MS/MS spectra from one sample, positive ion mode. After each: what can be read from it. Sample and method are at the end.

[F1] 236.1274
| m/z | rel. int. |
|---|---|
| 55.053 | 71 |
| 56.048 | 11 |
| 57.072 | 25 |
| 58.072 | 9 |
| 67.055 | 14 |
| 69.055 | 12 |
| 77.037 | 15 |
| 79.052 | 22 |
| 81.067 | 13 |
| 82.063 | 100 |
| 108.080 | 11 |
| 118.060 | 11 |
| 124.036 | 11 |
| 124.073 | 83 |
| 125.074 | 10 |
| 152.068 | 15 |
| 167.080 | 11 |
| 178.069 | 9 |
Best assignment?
Composition C13H18NO3+; not identified further. RT 1.8 min.

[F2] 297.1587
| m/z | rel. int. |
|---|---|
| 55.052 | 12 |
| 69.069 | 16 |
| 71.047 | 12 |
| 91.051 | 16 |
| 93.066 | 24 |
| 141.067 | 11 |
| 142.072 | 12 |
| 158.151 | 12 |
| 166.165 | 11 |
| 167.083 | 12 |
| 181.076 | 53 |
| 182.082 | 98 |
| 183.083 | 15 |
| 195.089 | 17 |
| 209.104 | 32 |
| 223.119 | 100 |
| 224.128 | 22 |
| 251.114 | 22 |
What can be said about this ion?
Likely formula C18H20N2O2 ([M+H]+, ion C18H21N2O2+). RT 1.8 min.

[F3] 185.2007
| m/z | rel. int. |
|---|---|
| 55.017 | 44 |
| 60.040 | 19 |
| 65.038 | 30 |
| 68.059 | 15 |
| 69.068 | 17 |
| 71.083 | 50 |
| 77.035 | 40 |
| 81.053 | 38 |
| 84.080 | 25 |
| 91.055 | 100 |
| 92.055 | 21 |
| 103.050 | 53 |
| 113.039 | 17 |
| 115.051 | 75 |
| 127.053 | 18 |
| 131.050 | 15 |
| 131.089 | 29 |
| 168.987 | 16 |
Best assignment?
By mass alone: 84.080 C5H10N+. Formula: undetermined. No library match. RT 1.8 min.

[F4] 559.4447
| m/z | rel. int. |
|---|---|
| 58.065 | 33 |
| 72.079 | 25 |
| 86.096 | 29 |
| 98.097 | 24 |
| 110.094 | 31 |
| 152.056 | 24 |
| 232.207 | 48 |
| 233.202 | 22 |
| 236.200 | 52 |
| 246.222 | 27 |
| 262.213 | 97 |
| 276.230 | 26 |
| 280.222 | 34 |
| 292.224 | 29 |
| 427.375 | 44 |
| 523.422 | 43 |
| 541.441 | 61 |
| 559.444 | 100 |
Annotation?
Mass differences fit 2 H2O to 523.422. By mass alone: 98.097 C6H12N+, 86.096 C5H12N+, 58.065 C3H8N+. Formula: undetermined. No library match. RT 1.9 min.

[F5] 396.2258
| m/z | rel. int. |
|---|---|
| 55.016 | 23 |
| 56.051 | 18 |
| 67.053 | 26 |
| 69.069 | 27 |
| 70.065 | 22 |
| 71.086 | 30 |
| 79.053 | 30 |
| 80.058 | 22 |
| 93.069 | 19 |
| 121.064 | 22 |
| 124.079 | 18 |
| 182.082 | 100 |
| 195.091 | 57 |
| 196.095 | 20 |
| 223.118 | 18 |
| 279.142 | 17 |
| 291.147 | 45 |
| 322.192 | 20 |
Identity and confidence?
By mass alone: 71.086 C5H11+, 70.065 C4H8N+, 69.069 C5H9+. Ranked ion formulas (unconfirmed): C23H30N3O3+, score 0.33. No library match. RT 1.9 min.

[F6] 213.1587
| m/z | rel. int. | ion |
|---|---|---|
| 55.054 | 47 | C4H7+ |
| 57.044 | 100 | C2H5N2+ |
| 57.071 | 29 | C4H9+ |
| 58.029 | 24 | C2H4NO+ |
| 65.969 | 14 |  |
| 68.059 | 20 |  |
| 69.046 | 49 | C3H5N2+ |
| 69.993 | 35 | C2NO2+ |
| 70.064 | 24 | C4H8N+ |
| 71.073 | 11 |  |
| 72.081 | 39 | C4H10N+ |
| 73.087 | 41 |  |
| 81.032 | 11 |  |
| 91.055 | 24 | C7H7+ |
| 98.977 | 12 |  |
| 99.117 | 19 | C7H15+ |
| 104.059 | 17 |  |
| 141.074 | 17 |  |
Identity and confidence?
Likely formula C11H20N2O2 ([M+H]+, ion C11H21N2O2+). Estimated probability 0.79. RT 2.0 min.

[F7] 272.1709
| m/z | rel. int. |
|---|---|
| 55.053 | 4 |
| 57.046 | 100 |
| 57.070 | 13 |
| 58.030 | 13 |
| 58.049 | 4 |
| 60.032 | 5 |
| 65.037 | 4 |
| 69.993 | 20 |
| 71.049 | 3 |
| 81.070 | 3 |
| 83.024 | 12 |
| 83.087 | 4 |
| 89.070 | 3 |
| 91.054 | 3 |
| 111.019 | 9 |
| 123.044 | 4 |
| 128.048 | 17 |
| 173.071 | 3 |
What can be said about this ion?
By mass alone: 83.024 C3H3N2O+, 58.030 C2H4NO+, 57.070 C4H9+, 57.046 C2H5N2+. Ranked ion formulas (unconfirmed): C11H22N5O3+, score 0.29. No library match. RT 2.0 min.

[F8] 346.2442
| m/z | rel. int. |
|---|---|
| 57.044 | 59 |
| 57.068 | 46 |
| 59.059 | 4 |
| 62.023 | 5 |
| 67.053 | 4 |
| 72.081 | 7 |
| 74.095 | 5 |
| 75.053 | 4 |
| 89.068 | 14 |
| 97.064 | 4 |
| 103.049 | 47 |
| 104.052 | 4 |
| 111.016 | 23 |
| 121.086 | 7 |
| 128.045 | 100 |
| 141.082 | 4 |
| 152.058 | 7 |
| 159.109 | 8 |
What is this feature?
By mass alone: 121.086 C5H13O3+, 72.081 C4H10N+, 57.068 C4H9+, 57.044 C2H5N2+. Formula: undetermined. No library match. RT 2.0 min.

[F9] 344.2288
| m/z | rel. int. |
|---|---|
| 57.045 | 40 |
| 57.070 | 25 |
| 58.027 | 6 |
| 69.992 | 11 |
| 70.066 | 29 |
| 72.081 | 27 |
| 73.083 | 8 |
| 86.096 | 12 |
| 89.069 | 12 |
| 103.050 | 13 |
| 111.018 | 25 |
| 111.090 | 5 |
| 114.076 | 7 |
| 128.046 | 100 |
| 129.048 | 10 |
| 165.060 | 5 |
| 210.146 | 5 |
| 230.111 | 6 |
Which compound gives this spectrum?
By mass alone: 86.096 C5H12N+, 72.081 C4H10N+, 70.066 C4H8N+, 57.070 C4H9+, 57.045 C2H5N2+. Formula: undetermined. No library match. RT 2.0 min.

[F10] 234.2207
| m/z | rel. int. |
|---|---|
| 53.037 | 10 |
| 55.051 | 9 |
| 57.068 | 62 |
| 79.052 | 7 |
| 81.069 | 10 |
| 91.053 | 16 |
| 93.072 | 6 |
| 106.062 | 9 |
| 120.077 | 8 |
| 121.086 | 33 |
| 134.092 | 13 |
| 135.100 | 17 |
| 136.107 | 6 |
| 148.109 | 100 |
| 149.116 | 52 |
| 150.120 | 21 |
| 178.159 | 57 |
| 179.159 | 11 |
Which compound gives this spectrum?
Likely formula C16H27N ([M+H]+, ion C16H28N+). Some main peaks are unassigned, so the spectrum may be mixed. RT 2.1 min.

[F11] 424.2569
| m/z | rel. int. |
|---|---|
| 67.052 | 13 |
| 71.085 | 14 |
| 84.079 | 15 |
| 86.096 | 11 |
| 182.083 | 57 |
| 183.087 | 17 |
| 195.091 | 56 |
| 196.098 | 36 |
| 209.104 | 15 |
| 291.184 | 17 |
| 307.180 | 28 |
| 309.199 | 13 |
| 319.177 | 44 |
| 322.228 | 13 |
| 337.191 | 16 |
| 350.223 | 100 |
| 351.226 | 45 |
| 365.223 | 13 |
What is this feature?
By mass alone: 86.096 C5H12N+, 71.085 C5H11+. Formula: undetermined. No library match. RT 2.2 min.

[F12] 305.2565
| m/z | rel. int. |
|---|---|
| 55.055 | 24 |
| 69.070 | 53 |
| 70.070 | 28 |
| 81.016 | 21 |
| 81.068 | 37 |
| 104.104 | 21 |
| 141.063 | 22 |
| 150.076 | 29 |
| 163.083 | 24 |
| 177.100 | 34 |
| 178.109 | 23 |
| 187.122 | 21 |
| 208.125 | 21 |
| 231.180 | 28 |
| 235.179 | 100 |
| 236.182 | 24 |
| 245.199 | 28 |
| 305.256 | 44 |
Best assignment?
By mass alone: 69.070 C5H9+, 55.055 C4H7+. Formula: undetermined. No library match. RT 2.5 min.

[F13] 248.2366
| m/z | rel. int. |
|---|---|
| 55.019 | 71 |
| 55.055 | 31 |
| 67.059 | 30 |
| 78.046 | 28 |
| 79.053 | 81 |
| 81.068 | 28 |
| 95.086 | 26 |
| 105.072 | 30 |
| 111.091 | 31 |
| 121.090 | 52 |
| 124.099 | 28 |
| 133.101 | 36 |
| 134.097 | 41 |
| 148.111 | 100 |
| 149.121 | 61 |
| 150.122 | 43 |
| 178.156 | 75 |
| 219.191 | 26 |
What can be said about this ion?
Best ion formula, uncertain: C17H30N+. Some main peaks are unassigned, so the spectrum may be mixed. RT 2.6 min.

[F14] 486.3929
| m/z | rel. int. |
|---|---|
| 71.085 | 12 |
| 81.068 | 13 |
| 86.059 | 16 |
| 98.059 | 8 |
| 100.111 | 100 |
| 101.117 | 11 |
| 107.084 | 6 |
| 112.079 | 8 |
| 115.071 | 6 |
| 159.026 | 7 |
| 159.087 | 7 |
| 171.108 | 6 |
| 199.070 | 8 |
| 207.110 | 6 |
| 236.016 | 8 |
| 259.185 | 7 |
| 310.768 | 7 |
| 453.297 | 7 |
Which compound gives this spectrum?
By mass alone: 100.111 C6H14N+, 86.059 C4H8NO+, 71.085 C5H11+. Formula: undetermined. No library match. RT 2.6 min.

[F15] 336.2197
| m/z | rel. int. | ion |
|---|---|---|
| 55.053 | 14 | C4H7+ |
| 57.070 | 100 | C4H9+ |
| 58.072 | 11 |  |
| 67.053 | 9 | C5H7+ |
| 70.066 | 6 | C4H8N+ |
| 71.087 | 19 |  |
| 79.054 | 6 | C6H7+ |
| 81.069 | 12 | C6H9+ |
| 83.047 | 6 |  |
| 83.086 | 6 | C6H11+ |
| 91.053 | 7 | C7H7+ |
| 95.084 | 20 | C7H11+ |
| 105.066 | 10 |  |
| 108.011 | 16 | C2H6NO2S+ |
| 126.021 | 36 | C2H8NO3S+ |
| 128.017 | 6 | C5H6NOS+ |
| 141.069 | 7 | C11H9+ |
| 168.087 | 6 |  |
Identity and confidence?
Tentatively N-tetradecanoyl-taurine, CCCCCCCCCCCCCC(=O)NCCS(=O)(=O)O or a related isomer (C16H33NO4S, [M+H]+). Likely class: Fatty Acyls. Estimated probability 0.56. RT 2.7 min.
Candidates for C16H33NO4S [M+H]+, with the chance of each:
N-tetradecanoyl-taurine, CCCCCCCCCCCCCC(=O)NCCS(=O)(=O)O: 0.56
none of these: 0.44

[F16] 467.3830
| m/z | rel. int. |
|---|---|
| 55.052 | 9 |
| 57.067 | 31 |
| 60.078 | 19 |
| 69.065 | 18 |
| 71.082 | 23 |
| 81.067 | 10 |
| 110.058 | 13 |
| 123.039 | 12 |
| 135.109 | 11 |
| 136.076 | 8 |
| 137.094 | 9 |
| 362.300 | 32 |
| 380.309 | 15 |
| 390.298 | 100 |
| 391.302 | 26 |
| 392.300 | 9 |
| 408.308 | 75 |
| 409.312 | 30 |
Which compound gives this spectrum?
Mass differences fit C3H9N to 408.308. Formula: undetermined. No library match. RT 2.8 min.

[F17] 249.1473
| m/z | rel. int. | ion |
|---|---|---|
| 55.017 | 100 | C3H3O+ |
| 55.055 | 25 | C4H7+ |
| 57.069 | 23 | C4H9+ |
| 65.039 | 12 | C5H5+ |
| 67.054 | 46 | C5H7+ |
| 77.038 | 42 | C6H5+ |
| 79.054 | 31 | C6H7+ |
| 81.069 | 38 | C6H9+ |
| 82.074 | 19 |  |
| 91.055 | 13 | C7H7+ |
| 95.086 | 17 | C7H11+ |
| 109.062 | 12 |  |
| 119.084 | 25 |  |
| 124.058 | 12 |  |
| 131.087 | 11 | C10H11+ |
| 146.068 | 12 |  |
| 148.084 | 10 |  |
| 193.101 | 13 |  |
Identity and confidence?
Likely formula C15H20O3 ([M+H]+, ion C15H21O3+). Estimated probability 0.84. RT 2.9 min.
Candidates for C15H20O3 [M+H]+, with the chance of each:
2-(8-tricyclo[5.2.1.02,6]dec-3-enyloxy)ethyl prop-2-enoate, C=CC(=O)OCCOC1CC2CC1C1CC=CC21: 0.15
none of these: 0.85

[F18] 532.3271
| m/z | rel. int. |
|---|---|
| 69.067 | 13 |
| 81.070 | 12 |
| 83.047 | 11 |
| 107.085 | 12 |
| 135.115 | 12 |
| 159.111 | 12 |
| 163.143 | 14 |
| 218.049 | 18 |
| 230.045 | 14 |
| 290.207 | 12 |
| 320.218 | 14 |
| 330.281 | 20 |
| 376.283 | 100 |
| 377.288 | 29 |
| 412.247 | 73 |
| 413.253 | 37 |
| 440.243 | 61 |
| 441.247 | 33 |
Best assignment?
By mass alone: 163.143 C7H19N2O2+, 81.070 C6H9+. Formula: undetermined. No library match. RT 3.0 min.

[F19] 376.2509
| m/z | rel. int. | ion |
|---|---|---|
| 55.018 | 15 | C3H3O+ |
| 55.053 | 68 | C4H7+ |
| 57.069 | 71 | C4H9+ |
| 67.054 | 43 | C5H7+ |
| 69.068 | 45 | C5H9+ |
| 79.052 | 36 |  |
| 81.068 | 49 | C6H9+ |
| 83.084 | 26 | C6H11+ |
| 85.064 | 12 | C5H9O+ |
| 93.068 | 23 |  |
| 95.085 | 37 | C7H11+ |
| 97.102 | 13 | C7H13+ |
| 105.068 | 17 | C8H9+ |
| 107.083 | 11 |  |
| 108.009 | 16 |  |
| 126.021 | 100 | C2H8NO3S+ |
| 128.016 | 16 | C5H6NOS+ |
| 133.101 | 19 | C10H13+ |
What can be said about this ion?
Likely the lipid FA 17:1 amide of taurine (C19H37NO4S, [M+H]+). Estimated probability 0.75. RT 3.0 min.

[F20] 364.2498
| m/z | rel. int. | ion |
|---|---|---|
| 55.053 | 20 | C4H7+ |
| 57.069 | 79 | C4H9+ |
| 67.054 | 18 | C5H7+ |
| 69.068 | 23 |  |
| 70.072 | 12 |  |
| 71.085 | 51 | C5H11+ |
| 79.054 | 11 | C6H7+ |
| 81.066 | 32 |  |
| 85.100 | 25 | C6H13+ |
| 95.084 | 35 | C7H11+ |
| 108.011 | 29 | C2H6NO2S+ |
| 109.026 | 9 |  |
| 120.089 | 10 |  |
| 126.021 | 100 | C2H8NO3S+ |
| 137.058 | 19 | C8H9O2+ |
| 155.084 | 11 | C12H11+ |
| 157.103 | 9 | C9H17S+ |
| 165.066 | 14 |  |
Identity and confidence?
Tentatively Tau-C16:0, CCCCCCCCCCCCCCCC(=O)NCCS(=O)(=O)O or a related isomer (C18H37NO4S, [M+H]+). Estimated probability 0.54. RT 3.1 min.

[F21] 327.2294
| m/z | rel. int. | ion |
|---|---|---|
| 55.018 | 67 | C3H3O+ |
| 55.054 | 79 | C4H7+ |
| 57.034 | 89 | C3H5O+ |
| 57.070 | 74 | C4H9+ |
| 67.054 | 53 | C5H7+ |
| 69.071 | 39 | C5H9+ |
| 71.049 | 79 | C4H7O+ |
| 71.086 | 40 | C5H11+ |
| 79.054 | 70 | C6H7+ |
| 81.070 | 100 | C6H9+ |
| 83.049 | 43 | C5H7O+ |
| 91.055 | 55 | C7H7+ |
| 93.070 | 50 | C7H9+ |
| 105.072 | 64 |  |
| 117.070 | 80 | C9H9+ |
| 129.068 | 90 |  |
| 131.083 | 66 |  |
| 155.086 | 38 | C12H11+ |
Best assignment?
Likely formula C20H32O2 ([M+Na]+, ion C20H32NaO2+). Estimated probability 0.86. RT 3.1 min.

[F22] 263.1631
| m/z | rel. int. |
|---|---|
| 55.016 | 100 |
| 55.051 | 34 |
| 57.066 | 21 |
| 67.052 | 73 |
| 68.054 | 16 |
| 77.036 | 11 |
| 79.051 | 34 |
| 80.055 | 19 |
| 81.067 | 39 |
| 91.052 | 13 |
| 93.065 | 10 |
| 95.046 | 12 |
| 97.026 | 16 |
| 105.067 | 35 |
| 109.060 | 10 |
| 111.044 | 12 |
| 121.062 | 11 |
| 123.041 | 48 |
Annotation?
Best ion formula, uncertain: C16H23O3+. Some main peaks are unassigned, so the spectrum may be mixed. RT 3.1 min.

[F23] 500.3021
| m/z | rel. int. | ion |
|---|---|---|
| 55.053 | 22 | C4H7+ |
| 57.068 | 23 | C4H9+ |
| 69.070 | 29 | C5H9+ |
| 81.071 | 33 | C6H9+ |
| 93.070 | 32 | C7H9+ |
| 105.071 | 30 | C8H9+ |
| 109.102 | 29 | C8H13+ |
| 136.076 | 65 | C8H10NO+ |
| 150.092 | 77 | C9H12NO+ |
| 200.036 | 32 |  |
| 204.028 | 30 | C10H6NO4+ |
| 218.048 | 29 | C8H12NO4S+ |
| 230.047 | 82 | C9H12NO4S+ |
| 344.296 | 39 |  |
| 390.300 | 100 |  |
| 391.302 | 24 |  |
| 426.273 | 48 |  |
| 454.265 | 37 | C24H40NO5S+ (loss of C2H6O) |
Best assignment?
Best ion formula, uncertain: C26H46NO6S+. Estimated probability 0.60. RT 3.1 min.

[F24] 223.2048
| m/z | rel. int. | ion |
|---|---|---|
| 53.038 | 10 | C4H5+ |
| 55.018 | 100 | C3H3O+ |
| 55.054 | 86 | C4H7+ |
| 57.034 | 14 | C3H5O+ |
| 67.055 | 40 | C5H7+ |
| 69.069 | 7 | C5H9+ |
| 71.049 | 7 | C4H7O+ |
| 77.038 | 15 | C6H5+ |
| 79.054 | 13 | C6H7+ |
| 81.070 | 31 | C6H9+ |
| 83.049 | 38 | C5H7O+ |
| 91.057 | 16 |  |
| 93.067 | 10 |  |
| 95.090 | 11 |  |
| 106.063 | 7 |  |
| 128.059 | 9 |  |
| 144.086 | 13 |  |
| 169.101 | 11 |  |
Annotation?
Likely formula C15H26O ([M+H]+, ion C15H27O+). Estimated probability 0.82. RT 3.1 min.

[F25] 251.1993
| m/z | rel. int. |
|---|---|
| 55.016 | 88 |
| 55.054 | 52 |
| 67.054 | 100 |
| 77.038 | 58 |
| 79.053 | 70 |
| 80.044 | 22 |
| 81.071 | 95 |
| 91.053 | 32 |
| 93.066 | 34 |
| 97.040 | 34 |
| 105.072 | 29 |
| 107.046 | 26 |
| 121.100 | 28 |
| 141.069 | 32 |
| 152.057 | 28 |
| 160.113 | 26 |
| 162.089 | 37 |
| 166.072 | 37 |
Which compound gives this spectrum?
Composition C16H27O2+; not identified further. Some main peaks are unassigned, so the spectrum may be mixed. RT 3.2 min.

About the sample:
Organism listed for the study: Marine sponges, algae and tunicates
Study design: The study prioritised one sponge extract containing a new alkaloid family.
This injection: extract: n-BuOH partition of EtOH extract; material: marine sponge n-BuOH extract; method: UPLC-QTOF MS/MS, Agilent 6545
Project: Marine Specimens Lab
Accession: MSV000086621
